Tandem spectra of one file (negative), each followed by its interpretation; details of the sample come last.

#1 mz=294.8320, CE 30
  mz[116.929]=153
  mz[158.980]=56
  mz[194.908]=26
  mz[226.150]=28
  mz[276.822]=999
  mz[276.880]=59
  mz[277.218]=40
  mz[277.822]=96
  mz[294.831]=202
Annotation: Likely inorganic or metal-containing ion. (p = 0.80). tR 0.1 min.

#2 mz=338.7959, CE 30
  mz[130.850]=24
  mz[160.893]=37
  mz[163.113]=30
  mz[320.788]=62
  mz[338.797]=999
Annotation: Likely inorganic or metal-containing ion. (p = 0.80). tR 0.1 min.

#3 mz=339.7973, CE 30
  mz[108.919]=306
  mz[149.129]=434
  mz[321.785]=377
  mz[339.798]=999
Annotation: Likely inorganic or metal-containing ion. A better scan would help confirm this. (p = 0.78). tR 0.1 min.

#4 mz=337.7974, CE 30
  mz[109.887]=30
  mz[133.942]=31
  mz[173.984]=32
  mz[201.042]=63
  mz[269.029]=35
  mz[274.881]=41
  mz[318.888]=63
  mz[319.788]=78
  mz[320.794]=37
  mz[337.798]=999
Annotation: Likely inorganic or metal-containing ion. (p = 0.80). tR 0.2 min.

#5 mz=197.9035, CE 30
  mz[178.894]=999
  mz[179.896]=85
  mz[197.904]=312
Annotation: Likely inorganic or metal-containing ion. A better scan would help confirm this. (p = 0.78). tR 0.2 min.

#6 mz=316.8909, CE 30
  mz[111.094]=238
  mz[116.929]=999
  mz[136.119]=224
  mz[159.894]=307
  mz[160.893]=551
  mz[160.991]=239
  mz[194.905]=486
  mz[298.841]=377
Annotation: Likely inorganic or metal-containing ion. (p = 0.80). tR 0.2 min.

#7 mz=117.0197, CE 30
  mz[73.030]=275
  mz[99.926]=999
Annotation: Ion C4H5O4-, likely [M-H]- of C4H6O4; structure open. The spectrum may be mixed. tR 0.2 min.

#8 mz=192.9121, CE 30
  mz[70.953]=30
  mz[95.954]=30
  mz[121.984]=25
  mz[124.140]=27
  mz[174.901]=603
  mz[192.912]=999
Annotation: Likely inorganic or metal-containing ion. (p = 0.65). tR 0.2 min.

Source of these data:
Instrument: Thermo Orbitrap Exploris 120
Treatment: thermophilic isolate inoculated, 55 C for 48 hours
Material: sterilized milk culture
Method: negative ion mode
Group: thermophile
Strain: isolate BR2
Sample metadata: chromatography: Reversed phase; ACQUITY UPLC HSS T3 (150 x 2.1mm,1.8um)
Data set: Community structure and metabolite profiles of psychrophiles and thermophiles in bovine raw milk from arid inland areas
